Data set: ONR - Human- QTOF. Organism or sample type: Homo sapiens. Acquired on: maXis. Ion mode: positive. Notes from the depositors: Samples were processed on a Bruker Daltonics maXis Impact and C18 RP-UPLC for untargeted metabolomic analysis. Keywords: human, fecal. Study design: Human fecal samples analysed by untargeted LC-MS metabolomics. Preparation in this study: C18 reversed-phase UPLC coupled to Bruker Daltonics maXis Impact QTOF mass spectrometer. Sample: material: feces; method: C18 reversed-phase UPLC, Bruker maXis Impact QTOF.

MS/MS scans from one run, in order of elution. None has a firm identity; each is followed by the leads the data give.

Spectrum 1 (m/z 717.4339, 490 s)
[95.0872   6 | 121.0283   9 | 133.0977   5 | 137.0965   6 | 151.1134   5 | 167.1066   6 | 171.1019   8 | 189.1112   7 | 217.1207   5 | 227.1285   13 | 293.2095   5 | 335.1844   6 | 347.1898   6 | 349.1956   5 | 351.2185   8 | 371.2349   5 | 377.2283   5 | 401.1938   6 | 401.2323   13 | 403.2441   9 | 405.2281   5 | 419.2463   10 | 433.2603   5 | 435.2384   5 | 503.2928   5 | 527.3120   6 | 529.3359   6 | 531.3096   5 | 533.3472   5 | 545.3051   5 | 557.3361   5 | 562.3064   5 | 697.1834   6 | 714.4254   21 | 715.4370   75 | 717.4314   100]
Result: By mass alone: 151.1134 C10H15O+, 95.0872 C7H11+.

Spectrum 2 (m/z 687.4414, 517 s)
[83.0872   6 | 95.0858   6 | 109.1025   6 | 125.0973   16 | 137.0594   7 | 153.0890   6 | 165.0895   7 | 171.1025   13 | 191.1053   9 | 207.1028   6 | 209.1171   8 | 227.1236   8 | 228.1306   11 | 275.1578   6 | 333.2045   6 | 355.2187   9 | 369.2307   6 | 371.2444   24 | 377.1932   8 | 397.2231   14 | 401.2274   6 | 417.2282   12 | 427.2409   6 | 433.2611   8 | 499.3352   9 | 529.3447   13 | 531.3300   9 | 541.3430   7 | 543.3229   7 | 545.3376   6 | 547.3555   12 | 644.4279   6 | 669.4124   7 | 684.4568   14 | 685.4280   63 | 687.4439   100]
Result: By mass alone: 109.1025 C8H13+, 83.0872 C6H11+.

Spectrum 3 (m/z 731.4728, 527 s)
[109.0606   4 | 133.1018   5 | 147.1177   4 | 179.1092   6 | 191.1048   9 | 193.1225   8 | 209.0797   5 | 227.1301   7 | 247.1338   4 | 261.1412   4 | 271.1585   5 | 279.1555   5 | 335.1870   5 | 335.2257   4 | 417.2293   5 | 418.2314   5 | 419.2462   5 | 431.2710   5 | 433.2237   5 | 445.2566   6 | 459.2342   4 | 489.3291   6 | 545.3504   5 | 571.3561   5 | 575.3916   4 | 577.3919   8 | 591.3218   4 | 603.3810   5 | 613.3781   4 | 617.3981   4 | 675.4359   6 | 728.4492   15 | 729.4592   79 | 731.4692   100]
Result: No confident match or formula.
